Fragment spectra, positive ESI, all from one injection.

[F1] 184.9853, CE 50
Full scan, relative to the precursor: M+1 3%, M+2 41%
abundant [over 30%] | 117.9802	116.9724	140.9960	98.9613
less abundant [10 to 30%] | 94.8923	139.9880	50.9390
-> Reads as inorganic or metal-containing ion. Estimated probability 0.80. Retention 13.0 min.

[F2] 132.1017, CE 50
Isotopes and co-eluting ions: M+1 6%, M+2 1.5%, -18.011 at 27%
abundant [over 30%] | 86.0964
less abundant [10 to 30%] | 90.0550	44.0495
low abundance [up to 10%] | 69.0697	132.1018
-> Tentatively Leucine, CC(C)CC(N)C(=O)O or a related isomer (C6H13NO2, [M+H]+). Likely class: Carboxylic acids and derivatives. Estimated probability 0.55. Retention 13.0 min.
Peak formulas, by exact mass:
- 44.0495: C2H6N+ (loss of C4H8O2)
- 69.0697: C5H9+ (loss of CH5NO2)
- 86.0964: C5H12N+ (loss of CH2O2)
- 90.0550: C3H8NO2+ (loss of C3H6)
- 132.1018: precursor
Possible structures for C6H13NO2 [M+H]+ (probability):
- Leucine, CC(C)CC(N)C(=O)O: 29%
- Isoleucine, CCC(C)C(N)C(=O)O: 10%
- not listed: 61%

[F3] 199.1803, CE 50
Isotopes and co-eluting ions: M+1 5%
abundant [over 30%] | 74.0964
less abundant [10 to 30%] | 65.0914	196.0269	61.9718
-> C11H23N2O+; most likely C11H22N2O as [M+H]+. No structure assigned. A better scan would help confirm this. Estimated probability 0.83. Retention 13.0 min.
Peak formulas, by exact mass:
- 74.0964: C4H12N+ (loss of C7H11NO)
Possible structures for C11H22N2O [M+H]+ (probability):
- 3-cyclohexyl-1,1-diethylurea, CCN(CC)C(=O)NC1CCCCC1: 36%
- not listed: 64%

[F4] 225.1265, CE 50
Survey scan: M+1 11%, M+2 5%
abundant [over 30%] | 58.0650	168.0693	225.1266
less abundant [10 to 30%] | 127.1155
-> C8H21N2O3S+; most likely C8H20N2O3S as [M+H]+. No structure assigned. Estimated probability 0.72. Retention 13.0 min.
Peak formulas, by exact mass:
- 58.0650: C3H8N+ (loss of C5H13NO3S)
- 168.0693: C5H14NO3S+ (loss of C3H7N)
- 225.1266: precursor

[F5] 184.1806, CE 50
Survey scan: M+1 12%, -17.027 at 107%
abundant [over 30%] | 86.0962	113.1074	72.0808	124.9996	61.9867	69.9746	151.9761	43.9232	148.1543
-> Composition C10H22N3+; not identified further. A better scan would help confirm this. Retention 13.0 min.

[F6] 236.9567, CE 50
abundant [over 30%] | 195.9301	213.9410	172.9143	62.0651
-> Reads as inorganic or metal-containing ion. Estimated probability 0.80. Retention 13.0 min.

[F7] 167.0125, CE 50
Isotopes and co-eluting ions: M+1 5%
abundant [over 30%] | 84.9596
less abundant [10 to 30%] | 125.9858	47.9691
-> Reads as inorganic or metal-containing ion. A better scan would help confirm this. Estimated probability 0.78. Retention 13.0 min.

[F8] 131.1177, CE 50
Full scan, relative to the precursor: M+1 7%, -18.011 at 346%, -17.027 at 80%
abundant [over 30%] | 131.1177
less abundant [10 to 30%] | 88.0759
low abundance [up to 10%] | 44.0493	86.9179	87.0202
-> C6H15N2O+; most likely C6H14N2O as [M+H]+. No structure assigned. Estimated probability 0.75. Retention 13.0 min.
Peak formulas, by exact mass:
- 44.0493: C2H6N+ (loss of C4H9NO)
- 88.0759: C4H10NO+ (loss of C2H5N)
- 131.1177: precursor

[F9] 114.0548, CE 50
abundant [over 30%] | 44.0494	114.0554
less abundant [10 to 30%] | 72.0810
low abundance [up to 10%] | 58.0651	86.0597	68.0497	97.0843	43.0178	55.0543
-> Composition C5H8NO2+; not identified further. Estimated probability 1.00. The spectrum may be mixed. Retention 13.0 min.
Peak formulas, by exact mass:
- 43.0178: C2H3O+ (loss of C3H5NO)
- 44.0494: C2H6N+ (loss of C3H2O2)
- 55.0543: C4H7+ (loss of CHNO2)
- 58.0651: C3H8N+ (loss of C2O2)
- 68.0497: C4H6N+ (loss of CH2O2)
- 86.0597: C4H8NO+ (loss of CO)
- 114.0554: precursor
Possible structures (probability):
- N-acetylalanine, CC(=O)NC(C)C(=O)O as [M+H-H2O]+: 27%
- 1-methylpyrrole-2,4-diol, Cn1cc(O)cc1O as [M+H]+: 4%
- not listed: 69%

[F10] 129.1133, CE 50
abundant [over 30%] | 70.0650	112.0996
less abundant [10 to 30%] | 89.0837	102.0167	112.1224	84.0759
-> Composition C5H13N4+; not identified further. A better scan would help confirm this. The spectrum may be mixed. Retention 13.0 min.

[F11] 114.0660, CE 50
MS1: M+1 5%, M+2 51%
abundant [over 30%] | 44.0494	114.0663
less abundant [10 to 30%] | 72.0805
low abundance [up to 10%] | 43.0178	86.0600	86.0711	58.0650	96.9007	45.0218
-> [M+H]+ of C4H7N3O, probably Creatinine, CN1CC(=O)NC1=N. Estimated probability 0.87. Retention 13.0 min.
Peak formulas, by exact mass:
- 43.0178: C2H3O+ (loss of C2H5N3)
- 44.0494: C2H6N+ (loss of C2H2N2O)
- 58.0650: C3H8N+ (loss of CN2O)
- 86.0711: C3H8N3+ (loss of CO)
- 114.0663: precursor
Possible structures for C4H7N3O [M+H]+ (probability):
- Creatinine, CN1CC(=O)NC1=N: 87%
- not listed: 13%

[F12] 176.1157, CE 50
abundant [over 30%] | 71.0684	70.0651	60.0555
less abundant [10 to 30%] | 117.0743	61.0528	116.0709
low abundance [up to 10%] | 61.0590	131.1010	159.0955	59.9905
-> Small ions: 116.0709 C5H10NO2+, 70.0651 C4H8N+. Possible markers: 70.0651 (proline immonium). The spectrum may be mixed. Retention 13.0 min.

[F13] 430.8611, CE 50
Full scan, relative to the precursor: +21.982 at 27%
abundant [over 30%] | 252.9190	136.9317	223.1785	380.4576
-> Reads as inorganic or metal-containing ion. A better scan would help confirm this. Estimated probability 0.78. Retention 13.0 min.

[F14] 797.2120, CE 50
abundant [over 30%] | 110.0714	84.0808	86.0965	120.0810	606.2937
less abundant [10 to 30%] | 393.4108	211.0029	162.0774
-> Small ions: 162.0774 C7H8N5+, 120.0810 C8H10N+, 110.0714 C5H8N3+, 86.0965 C5H12N+, 84.0808 C5H10N+. Possible markers: 120.0810 (phenylalanine immonium), 110.0714 (histidine immonium), 86.0965 (leucine or isoleucine immonium). The spectrum may be mixed. Retention 13.0 min.

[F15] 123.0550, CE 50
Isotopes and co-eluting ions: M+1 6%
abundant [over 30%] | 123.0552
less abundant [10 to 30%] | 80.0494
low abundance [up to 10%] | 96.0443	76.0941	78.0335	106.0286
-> [M+H]+ of C6H6N2O, probably Nicotinamide, NC(=O)c1cccnc1. Likely class: Pyridines and derivatives. Estimated probability 0.71. Retention 13.0 min.
Peak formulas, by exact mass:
- 78.0335: C5H4N+ (loss of CH3NO)
- 80.0494: C5H6N+ (loss of HNCO)
- 96.0443: C5H6NO+ (loss of HCN)
- 106.0286: C6H4NO+ (loss of NH3)
- 123.0552: precursor
Possible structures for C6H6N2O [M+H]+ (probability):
- Nicotinamide, NC(=O)c1cccnc1: 71%
- not listed: 29%

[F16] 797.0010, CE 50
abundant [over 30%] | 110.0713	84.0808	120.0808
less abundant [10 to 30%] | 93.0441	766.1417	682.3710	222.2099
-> Small ions: 120.0808 C8H10N+, 110.0713 C5H8N3+, 84.0808 C5H10N+. Possible markers: 120.0808 (phenylalanine immonium), 110.0713 (histidine immonium), 84.0808 (lysine or pipecolate immonium). Retention 13.0 min.

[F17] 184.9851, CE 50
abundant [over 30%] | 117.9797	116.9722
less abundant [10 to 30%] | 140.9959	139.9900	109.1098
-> Reads as inorganic or metal-containing ion. A better scan would help confirm this. Estimated probability 0.78. Retention 13.0 min.

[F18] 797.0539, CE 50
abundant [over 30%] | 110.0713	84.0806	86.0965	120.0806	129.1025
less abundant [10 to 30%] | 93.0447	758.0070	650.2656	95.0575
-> Small ions: 129.1025 C6H13N2O+, 120.0806 C8H10N+, 110.0713 C5H8N3+, 93.0447 C5H5N2+, 86.0965 C5H12N+, 84.0806 C5H10N+. Possible markers: 120.0806 (phenylalanine immonium), 110.0713 (histidine immonium), 86.0965 (leucine or isoleucine immonium). The spectrum may be mixed. Retention 13.1 min.

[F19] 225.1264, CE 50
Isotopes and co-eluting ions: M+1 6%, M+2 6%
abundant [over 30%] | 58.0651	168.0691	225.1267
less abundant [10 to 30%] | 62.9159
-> C8H21N2O3S+; most likely C8H20N2O3S as [M+H]+. No structure assigned. Estimated probability 0.75. Retention 13.1 min.
Peak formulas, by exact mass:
- 58.0651: C3H8N+ (loss of C5H13NO3S)
- 168.0691: C5H14NO3S+ (loss of C3H7N)
- 225.1267: precursor

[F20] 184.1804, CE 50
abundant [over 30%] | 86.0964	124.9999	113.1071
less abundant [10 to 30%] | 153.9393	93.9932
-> C10H22N3+; most likely C10H21N3 as [M+H]+. No structure assigned. Estimated probability 0.78. The spectrum may be mixed. Retention 13.1 min.
Peak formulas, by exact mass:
- 86.0964: C5H12N+ (loss of C5H10N2)
- 113.1071: C6H13N2+ (loss of C4H9N)

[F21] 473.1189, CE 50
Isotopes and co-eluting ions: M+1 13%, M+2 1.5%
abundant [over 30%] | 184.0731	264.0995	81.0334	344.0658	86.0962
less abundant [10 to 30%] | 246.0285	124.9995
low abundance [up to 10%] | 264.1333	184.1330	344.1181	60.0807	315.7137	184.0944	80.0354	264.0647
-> C14H27N4O10P2+; most likely C14H26N4O10P2 as [M+H]+. No structure assigned. Estimated probability 0.78. Retention 13.1 min.
Peak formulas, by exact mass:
- 81.0334: C5H5O+
- 86.0962: C5H12N+
- 124.9995: C2H6O4P+
- 184.0731: C5H15NO4P+
- 246.0285: C5H14NO6P2+
- 264.0995: C10H19NO5P+
- 264.1333: C13H18N3O3+
- 344.0658: C10H20NO8P2+ (loss of C4H7N3O2)
Possible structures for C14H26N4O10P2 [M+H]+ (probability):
- C[N+](C)(C)CCOP(=O)(O)OP(=O)([O-])OCC1OC(n2ccc(N)nc2=O)CC1O: 31%
- not listed: 69%

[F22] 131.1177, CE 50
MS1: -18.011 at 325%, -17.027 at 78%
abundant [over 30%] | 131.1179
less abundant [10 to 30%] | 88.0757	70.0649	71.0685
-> C6H15N2O+; most likely C6H14N2O as [M+H]+. No structure assigned. Estimated probability 0.83. Retention 13.1 min.
Peak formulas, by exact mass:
- 70.0649: C4H8N+ (loss of C2H7NO)
- 88.0757: C4H10NO+ (loss of C2H5N)
- 131.1179: precursor

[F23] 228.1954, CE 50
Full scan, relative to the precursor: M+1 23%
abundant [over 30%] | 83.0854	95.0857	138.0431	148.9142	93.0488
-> Composition C13H26NO2+; not identified further. Much of the strong signal is not assigned to this ion. Retention 13.1 min.

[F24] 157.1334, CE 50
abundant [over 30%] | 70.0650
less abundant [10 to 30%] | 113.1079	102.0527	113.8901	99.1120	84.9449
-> Ion formula probably C8H17N2O+. Estimated probability 0.82. The spectrum may be mixed. Retention 13.1 min.
Peak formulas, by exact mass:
- 70.0650: C4H8N+ (loss of C4H9NO)
- 113.1079: C6H13N2+ (loss of C2H4O)

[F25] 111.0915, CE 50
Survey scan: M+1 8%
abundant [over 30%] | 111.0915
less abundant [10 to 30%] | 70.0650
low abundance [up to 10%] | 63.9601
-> Composition C6H11N2+; not identified further. A better scan would help confirm this. Estimated probability 0.97. Retention 13.1 min.
Peak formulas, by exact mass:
- 70.0650: C4H8N+ (loss of C2H3N)
- 111.0915: precursor

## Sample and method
MS platform: Thermo Orbitrap Exploris 240
Sample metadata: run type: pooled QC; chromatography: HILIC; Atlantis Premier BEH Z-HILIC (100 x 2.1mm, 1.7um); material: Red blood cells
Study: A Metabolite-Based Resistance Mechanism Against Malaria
